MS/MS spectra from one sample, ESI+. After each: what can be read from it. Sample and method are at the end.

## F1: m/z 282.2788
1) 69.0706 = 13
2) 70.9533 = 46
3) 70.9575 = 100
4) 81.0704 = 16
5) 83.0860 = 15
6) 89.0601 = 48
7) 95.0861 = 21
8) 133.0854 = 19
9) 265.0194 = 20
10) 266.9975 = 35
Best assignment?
Ion formula probably C18H36NO+. Some main peaks are unassigned, so the spectrum may be mixed. It comes off at 22.9 min.

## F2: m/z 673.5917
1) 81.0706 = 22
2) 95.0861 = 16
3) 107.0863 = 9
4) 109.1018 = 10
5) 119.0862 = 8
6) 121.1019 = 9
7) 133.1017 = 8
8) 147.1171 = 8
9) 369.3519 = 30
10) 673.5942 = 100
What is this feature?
Probably CE 20:4, C47H76O2, as [M+H]+. It comes off at 23.0 min.
Assigned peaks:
- 673.5942: C47H77O2+ precursor
- 369.3519: C27H45+
- 147.1171: C11H15+
- 133.1017: C10H13+
- 121.1019: C9H13+
- 119.0862: C9H11+
- 109.1018: C8H13+
- 107.0863: C8H11+
- 95.0861: C7H11+
- 81.0706: C6H9+

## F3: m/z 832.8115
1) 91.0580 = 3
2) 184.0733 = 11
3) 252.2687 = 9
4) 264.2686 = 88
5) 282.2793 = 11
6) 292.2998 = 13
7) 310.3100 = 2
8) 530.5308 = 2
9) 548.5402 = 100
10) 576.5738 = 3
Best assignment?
Tentatively CCCCCCCCCCCCCC=CC(O)C(COC(=O)CCCCCCCCCCCCCCCCC)NC(=O)CCCCCCCCCCCCCCCCC or a related isomer (C54H105NO4, [M+H]+). Class: Fatty Acyls. It comes off at 23.0 min.
Assigned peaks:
- 548.5402: C36H70NO2+
- 282.2793: C18H36NO+
- 264.2686: C18H34N+
- 252.2687: C17H34N+
Candidates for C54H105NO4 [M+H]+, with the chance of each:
- 53% CCCCCCCCCCCCCC=CC(O)C(COC(=O)CCCCCCCCCCCCCCCCC)NC(=O)CCCCCCCCCCCCCCCCC
- 47% not listed

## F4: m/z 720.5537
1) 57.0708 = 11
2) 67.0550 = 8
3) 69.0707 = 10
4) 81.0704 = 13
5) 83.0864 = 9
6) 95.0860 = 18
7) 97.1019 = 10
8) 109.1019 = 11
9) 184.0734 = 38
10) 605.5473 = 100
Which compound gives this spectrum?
The ion is C39H79NO8P+. Class: Glycerophospholipids. It comes off at 23.0 min.
Assigned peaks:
- 109.1019: C8H13+
- 97.1019: C7H13+
- 95.0860: C7H11+
- 83.0864: C6H11+
- 81.0704: C6H9+
- 69.0707: C5H9+
- 67.0550: C5H7+
- 57.0708: C4H9+

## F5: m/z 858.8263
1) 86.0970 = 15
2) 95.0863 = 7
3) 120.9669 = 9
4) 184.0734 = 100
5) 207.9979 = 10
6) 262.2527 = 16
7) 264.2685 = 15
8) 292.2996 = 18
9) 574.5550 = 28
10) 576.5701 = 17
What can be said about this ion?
Low-mass fragments fit 95.0863 C7H11+, 86.0970 C5H12N+. No confident formula. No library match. It comes off at 23.0 min.

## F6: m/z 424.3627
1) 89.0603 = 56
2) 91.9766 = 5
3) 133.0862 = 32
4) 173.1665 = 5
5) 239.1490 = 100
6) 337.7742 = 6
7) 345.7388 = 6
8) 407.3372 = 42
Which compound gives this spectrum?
Likely Laureth-5, CCCCCCCCCCCCOCCOCCOCCOCCOCCO or a close isomer (C22H46O6, [M+NH4]+). Class: Organooxygen compounds. It comes off at 23.0 min.
Assigned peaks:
- 407.3372: C22H47O6+ loss of NH3
- 239.1490: C10H23O6+ loss of C12H27N
Candidates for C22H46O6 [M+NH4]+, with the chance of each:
- 23% Laureth-5, CCCCCCCCCCCCOCCOCCOCCOCCOCCO
- 17% CCCCCCCCCCC(C)OCCOCCOCCOCCOCCO
- 9% CCCCCCCCCC(CC)OCCOCCOCCOCCOCCO
- 4% CCCCCCCC(CCCC)OCCOCCOCCOCCOCCO
- 47% not listed

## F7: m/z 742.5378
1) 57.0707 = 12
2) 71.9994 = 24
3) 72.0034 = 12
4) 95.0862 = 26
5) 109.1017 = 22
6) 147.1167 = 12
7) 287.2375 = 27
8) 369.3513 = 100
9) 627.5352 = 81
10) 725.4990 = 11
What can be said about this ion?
Ion formula probably C41H77NO8P+. Class: Glycerophospholipids. It comes off at 23.0 min.
Assigned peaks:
- 287.2375: C20H31O+
- 147.1167: C11H15+
- 109.1017: C8H13+
- 95.0862: C7H11+
- 57.0707: C4H9+

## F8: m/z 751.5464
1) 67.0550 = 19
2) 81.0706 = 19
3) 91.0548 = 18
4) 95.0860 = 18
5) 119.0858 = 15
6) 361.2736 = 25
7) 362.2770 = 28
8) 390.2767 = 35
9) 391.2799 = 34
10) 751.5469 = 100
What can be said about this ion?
Ion formula probably C43H77NO7P+. What was isolated is the M+1 isotope of that ion. It comes off at 23.1 min.

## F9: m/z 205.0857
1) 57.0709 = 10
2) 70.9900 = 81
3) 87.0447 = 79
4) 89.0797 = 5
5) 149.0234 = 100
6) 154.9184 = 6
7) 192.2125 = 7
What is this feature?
Likely Monobutyl phthalate, CCCCOC(=O)c1ccccc1C(=O)O or a close isomer (C12H14O4, [M+H-H2O]+). It comes off at 23.1 min.
Assigned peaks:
- 149.0234: C8H5O3+ loss of C4H8
- 87.0447: C4H7O2+ loss of C8H6O
- 57.0709: C4H9+ loss of C8H4O3
Candidates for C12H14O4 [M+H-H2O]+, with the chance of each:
- 35% Monobutyl phthalate, CCCCOC(=O)c1ccccc1C(=O)O
- 65% not listed

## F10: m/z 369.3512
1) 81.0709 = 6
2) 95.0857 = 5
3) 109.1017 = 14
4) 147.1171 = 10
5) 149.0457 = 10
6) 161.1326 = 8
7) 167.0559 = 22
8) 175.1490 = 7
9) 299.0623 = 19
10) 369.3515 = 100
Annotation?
Low-mass fragments fit 161.1326 C12H17+, 147.1171 C11H15+, 109.1017 C8H13+, 95.0857 C7H11+, 81.0709 C6H9+. No confident formula. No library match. It comes off at 23.2 min.

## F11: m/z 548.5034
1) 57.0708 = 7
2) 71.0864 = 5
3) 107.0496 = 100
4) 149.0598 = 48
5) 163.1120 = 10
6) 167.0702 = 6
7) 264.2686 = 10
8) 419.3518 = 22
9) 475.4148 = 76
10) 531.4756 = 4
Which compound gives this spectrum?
Likely Irganox 1076, CCCCCCCCCCCCCCCCCCOC(=O)CCc1cc(C(C)(C)C)c(O)c(C(C)(C)C)c1 or a close isomer (C35H62O3, [M+NH4]+). Class: Fatty Acyls. It comes off at 23.2 min.
Assigned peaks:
- 475.4148: C31H55O3+ loss of C4H11N
- 264.2686: C18H34N+
- 167.0702: C9H11O3+
- 163.1120: C11H15O+
- 149.0598: C9H9O2+
- 107.0496: C7H7O+
- 71.0864: C5H11+
- 57.0708: C4H9+
Candidates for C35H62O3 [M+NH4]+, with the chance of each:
- 72% Irganox 1076, CCCCCCCCCCCCCCCCCCOC(=O)CCc1cc(C(C)(C)C)c(O)c(C(C)(C)C)c1
- 5% octadecyl 3-(2,3-ditert-butyl-4-hydroxyphenyl)propanoate, CCCCCCCCCCCCCCCCCCOC(=O)CCc1ccc(O)c(C(C)(C)C)c1C(C)(C)C
- 23% not listed

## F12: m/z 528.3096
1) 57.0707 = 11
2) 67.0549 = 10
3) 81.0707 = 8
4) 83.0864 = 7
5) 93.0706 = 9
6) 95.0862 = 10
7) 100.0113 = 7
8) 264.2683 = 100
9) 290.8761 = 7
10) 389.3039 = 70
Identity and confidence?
Low-mass fragments fit 95.0862 C7H11+, 93.0706 C7H9+, 83.0864 C6H11+, 81.0707 C6H9+, 67.0549 C5H7+, 57.0707 C4H9+. No confident formula. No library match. It comes off at 23.2 min.

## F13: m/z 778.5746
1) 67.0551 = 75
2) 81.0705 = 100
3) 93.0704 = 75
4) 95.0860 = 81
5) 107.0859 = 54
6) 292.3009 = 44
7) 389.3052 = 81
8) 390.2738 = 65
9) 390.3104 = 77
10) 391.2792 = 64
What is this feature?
Ion formula probably C45H81NO7P+. Class: Glycerophospholipids. It comes off at 23.3 min.
Assigned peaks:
- 389.3052: C25H41O3+
- 292.3009: C20H38N+
- 107.0859: C8H11+
- 95.0860: C7H11+
- 93.0704: C7H9+
- 81.0705: C6H9+
- 67.0551: C5H7+

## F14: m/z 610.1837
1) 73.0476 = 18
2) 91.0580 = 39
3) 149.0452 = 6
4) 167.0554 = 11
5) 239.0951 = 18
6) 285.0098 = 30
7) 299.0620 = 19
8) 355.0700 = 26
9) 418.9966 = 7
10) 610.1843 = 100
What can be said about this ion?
Likely siloxane background ion. It comes off at 23.3 min.

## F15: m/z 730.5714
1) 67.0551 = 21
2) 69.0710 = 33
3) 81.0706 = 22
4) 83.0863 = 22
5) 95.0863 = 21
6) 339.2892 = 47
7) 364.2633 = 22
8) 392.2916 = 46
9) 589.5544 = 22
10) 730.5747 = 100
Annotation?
The ion is C41H81NO7P+. Class: Glycerophospholipids. It comes off at 23.3 min.
Assigned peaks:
- 730.5747: C41H81NO7P+ precursor
- 364.2633: C18H39NO4P+
- 95.0863: C7H11+
- 83.0863: C6H11+
- 81.0706: C6H9+
- 69.0710: C5H9+
- 67.0551: C5H7+

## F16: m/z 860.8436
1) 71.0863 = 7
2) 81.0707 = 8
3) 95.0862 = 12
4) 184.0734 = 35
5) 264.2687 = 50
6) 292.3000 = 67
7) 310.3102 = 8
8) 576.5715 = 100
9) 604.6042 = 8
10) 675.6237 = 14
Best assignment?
Low-mass fragments fit 95.0862 C7H11+, 81.0707 C6H9+, 71.0863 C5H11+. No confident formula. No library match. It comes off at 23.3 min.

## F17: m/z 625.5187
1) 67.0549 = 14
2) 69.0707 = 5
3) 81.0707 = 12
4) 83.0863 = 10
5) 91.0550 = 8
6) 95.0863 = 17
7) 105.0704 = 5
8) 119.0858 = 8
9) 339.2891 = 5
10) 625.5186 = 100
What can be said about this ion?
C41H69O4+; most likely C41H70O5 as [M+H-H2O]+. No structure assigned. Class: Glycerolipids. It comes off at 23.4 min.
Assigned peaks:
- 625.5186: C41H69O4+ precursor
- 119.0858: C9H11+
- 105.0704: C8H9+
- 95.0863: C7H11+
- 91.0550: C7H7+
- 83.0863: C6H11+
- 81.0707: C6H9+
- 69.0707: C5H9+
- 67.0549: C5H7+

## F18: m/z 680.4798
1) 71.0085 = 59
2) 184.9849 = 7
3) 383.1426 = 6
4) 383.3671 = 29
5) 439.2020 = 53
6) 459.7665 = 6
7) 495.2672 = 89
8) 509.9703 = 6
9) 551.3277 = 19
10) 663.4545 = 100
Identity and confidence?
Ion formula probably C42H67NO4P+. Another ion of the same compound would help confirm this. It comes off at 23.4 min.
Assigned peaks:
- 663.4545: C42H64O4P+ loss of NH3
- 495.2672: C30H40O4P+ loss of C12H27N
- 383.1426: C22H24O4P+

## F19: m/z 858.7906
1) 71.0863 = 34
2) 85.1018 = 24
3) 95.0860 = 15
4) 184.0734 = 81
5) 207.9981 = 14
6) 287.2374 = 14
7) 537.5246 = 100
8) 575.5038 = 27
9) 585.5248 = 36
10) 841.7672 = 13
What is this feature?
Mass differences fit NH3 to 841.7672. Low-mass fragments fit 95.0860 C7H11+, 85.1018 C6H13+, 71.0863 C5H11+. No confident formula. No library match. It comes off at 23.4 min.

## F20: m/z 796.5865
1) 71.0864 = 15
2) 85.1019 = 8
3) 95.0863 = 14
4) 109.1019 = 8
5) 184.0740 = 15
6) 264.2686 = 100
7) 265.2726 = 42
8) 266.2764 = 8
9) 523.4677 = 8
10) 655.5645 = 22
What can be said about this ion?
Low-mass fragments fit 109.1019 C8H13+, 95.0863 C7H11+, 85.1019 C6H13+, 71.0864 C5H11+. No confident formula. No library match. It comes off at 23.5 min.

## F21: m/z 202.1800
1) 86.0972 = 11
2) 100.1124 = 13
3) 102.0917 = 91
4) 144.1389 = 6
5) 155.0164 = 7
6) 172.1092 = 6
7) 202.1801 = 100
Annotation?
The ion is C11H24NO2+. It comes off at 23.5 min.
Assigned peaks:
- 202.1801: C11H24NO2+ precursor
- 144.1389: C8H18NO+ loss of C3H6O
- 102.0917: C5H12NO+ loss of C6H12O
- 100.1124: C6H14N+ loss of C5H10O2
- 86.0972: C5H12N+ loss of C6H12O2
Candidates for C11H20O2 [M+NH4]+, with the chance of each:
- 27% Cyclohexyl isovalerate, CC(C)CC(=O)OC1CCCCC1
- 73% not listed

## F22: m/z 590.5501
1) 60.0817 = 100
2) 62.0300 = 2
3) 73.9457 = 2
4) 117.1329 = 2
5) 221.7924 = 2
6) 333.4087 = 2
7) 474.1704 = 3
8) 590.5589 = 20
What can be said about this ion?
Low-mass fragments fit 60.0817 C3H10N+. Formula candidates: C38H72NO3+ (53% of fragment height). If right, neutral C38H71NO3, [M+H]+. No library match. It comes off at 23.5 min.

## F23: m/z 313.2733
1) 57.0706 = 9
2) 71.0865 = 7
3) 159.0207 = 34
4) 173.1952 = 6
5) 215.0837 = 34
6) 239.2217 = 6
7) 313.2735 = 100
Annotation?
Ion formula probably C19H37O3+. It comes off at 23.5 min.

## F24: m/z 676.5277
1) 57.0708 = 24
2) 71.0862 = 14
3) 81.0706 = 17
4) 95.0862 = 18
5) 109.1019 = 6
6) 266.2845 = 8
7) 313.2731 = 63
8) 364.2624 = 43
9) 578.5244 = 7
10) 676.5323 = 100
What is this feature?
The ion is C37H75NO7P+. Class: Glycerophospholipids. It comes off at 23.5 min.
Assigned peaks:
- 676.5323: C37H75NO7P+ precursor
- 364.2624: C18H39NO4P+
- 266.2845: C18H36N+
- 109.1019: C8H13+
- 95.0862: C7H11+
- 81.0706: C6H9+
- 71.0862: C5H11+
- 57.0708: C4H9+

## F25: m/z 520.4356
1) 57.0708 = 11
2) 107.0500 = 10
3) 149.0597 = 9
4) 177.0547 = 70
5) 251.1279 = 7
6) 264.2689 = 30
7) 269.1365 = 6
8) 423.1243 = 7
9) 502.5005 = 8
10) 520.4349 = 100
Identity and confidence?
Low-mass fragments fit 107.0500 C7H7O+. No confident formula. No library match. It comes off at 23.5 min.

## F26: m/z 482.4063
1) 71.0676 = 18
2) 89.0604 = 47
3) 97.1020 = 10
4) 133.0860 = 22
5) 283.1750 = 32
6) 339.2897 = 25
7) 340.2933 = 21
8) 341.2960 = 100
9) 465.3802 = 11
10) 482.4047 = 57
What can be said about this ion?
C25H56NO7+; most likely C25H52O7 as [M+NH4]+. No structure assigned. It comes off at 23.5 min.

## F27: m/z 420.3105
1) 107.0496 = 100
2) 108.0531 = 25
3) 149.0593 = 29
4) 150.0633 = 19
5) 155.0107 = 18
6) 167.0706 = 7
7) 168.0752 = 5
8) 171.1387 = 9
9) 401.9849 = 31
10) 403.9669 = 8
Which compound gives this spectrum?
Low-mass fragments fit 171.1387 C10H19O2+, 107.0496 C7H7O+. No confident formula. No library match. It comes off at 23.6 min.

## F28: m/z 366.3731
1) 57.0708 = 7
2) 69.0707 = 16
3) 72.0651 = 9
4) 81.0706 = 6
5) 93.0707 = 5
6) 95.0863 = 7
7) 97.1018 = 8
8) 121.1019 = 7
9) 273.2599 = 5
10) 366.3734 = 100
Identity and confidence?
Ion formula probably C24H48NO+. It comes off at 23.6 min.
Assigned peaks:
- 366.3734: C24H48NO+ precursor
- 121.1019: C9H13+
- 97.1018: C7H13+
- 95.0863: C7H11+
- 93.0707: C7H9+
- 81.0706: C6H9+
- 69.0707: C5H9+
- 57.0708: C4H9+

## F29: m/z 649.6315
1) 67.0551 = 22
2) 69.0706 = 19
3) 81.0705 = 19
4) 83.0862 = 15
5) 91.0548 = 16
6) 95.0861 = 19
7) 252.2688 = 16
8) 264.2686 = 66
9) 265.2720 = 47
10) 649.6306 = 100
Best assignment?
Low-mass fragments fit 95.0861 C7H11+, 91.0548 C7H7+, 83.0862 C6H11+, 81.0705 C6H9+, 69.0706 C5H9+, 67.0551 C5H7+. Commonly read as 91.0548 (benzyl or tropylium), though other structures fit. No confident formula. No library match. It comes off at 23.6 min.

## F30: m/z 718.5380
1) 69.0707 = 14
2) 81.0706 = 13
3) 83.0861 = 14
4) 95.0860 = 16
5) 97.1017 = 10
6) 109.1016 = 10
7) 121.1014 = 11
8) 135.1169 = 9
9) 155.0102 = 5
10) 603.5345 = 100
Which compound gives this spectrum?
The ion is C39H77NO8P+. It comes off at 23.6 min.

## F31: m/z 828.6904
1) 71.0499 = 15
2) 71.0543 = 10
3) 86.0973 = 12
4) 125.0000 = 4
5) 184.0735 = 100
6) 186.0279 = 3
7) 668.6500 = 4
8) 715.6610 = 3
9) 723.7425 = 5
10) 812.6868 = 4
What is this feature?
Low-mass fragments fit 86.0973 C5H12N+, 71.0499 C4H7O+. No confident formula. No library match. It comes off at 23.6 min.

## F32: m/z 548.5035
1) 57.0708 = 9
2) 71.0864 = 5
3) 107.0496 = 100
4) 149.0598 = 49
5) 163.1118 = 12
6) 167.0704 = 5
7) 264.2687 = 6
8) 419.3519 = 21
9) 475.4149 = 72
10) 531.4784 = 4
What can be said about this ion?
Likely Irganox 1076, CCCCCCCCCCCCCCCCCCOC(=O)CCc1cc(C(C)(C)C)c(O)c(C(C)(C)C)c1 or a close isomer (C35H62O3, [M+NH4]+). Class: Fatty Acyls. It comes off at 23.6 min.
Assigned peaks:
- 531.4784: C35H63O3+ loss of NH3
- 475.4149: C31H55O3+ loss of C4H11N
- 419.3519: C27H47O3+ loss of C8H19N
- 264.2687: C18H34N+
- 167.0704: C9H11O3+
- 163.1118: C11H15O+
- 149.0598: C9H9O2+
- 107.0496: C7H7O+
- 71.0864: C5H11+
- 57.0708: C4H9+
Candidates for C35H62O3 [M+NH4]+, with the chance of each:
- 72% Irganox 1076, CCCCCCCCCCCCCCCCCCOC(=O)CCc1cc(C(C)(C)C)c(O)c(C(C)(C)C)c1
- 5% octadecyl 3-(2,3-ditert-butyl-4-hydroxyphenyl)propanoate, CCCCCCCCCCCCCCCCCCOC(=O)CCc1ccc(O)c(C(C)(C)C)c1C(C)(C)C
- 23% not listed

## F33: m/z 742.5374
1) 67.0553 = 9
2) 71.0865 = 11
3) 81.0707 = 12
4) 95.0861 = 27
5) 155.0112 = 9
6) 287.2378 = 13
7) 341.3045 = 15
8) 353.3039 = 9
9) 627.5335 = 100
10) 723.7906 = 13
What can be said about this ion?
The ion is C41H77NO8P+. It comes off at 23.6 min.

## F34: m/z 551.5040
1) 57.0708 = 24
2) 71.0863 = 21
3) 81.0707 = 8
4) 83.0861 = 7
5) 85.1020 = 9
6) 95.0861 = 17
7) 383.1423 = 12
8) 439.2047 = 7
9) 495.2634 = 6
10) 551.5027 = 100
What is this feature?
Ion formula probably C35H67O4+. It comes off at 23.6 min.
Assigned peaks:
- 551.5027: C35H67O4+ precursor
- 95.0861: C7H11+
- 85.1020: C6H13+
- 83.0861: C6H11+
- 81.0707: C6H9+
- 71.0863: C5H11+
- 57.0708: C4H9+

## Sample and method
Sample origin: Mus musculus
Acquired on: Q Exactive
Study design: LC-MS/MS data from mouse whole brain lipid extracts and lipid standard mixes were acquired to support FDR-controlled metabolite annotation for imaging mass spectrometry. The runs differ mainly in collision energy and sample type (brain extract vs standard mix).
Extract: chloroform lipid extract, 3x diluted
Genotype: wild type
Material: whole brain
Method: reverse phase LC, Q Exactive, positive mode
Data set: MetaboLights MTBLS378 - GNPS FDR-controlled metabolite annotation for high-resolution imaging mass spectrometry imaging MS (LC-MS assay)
Keywords: GNPS Metabolomics MetaboLights
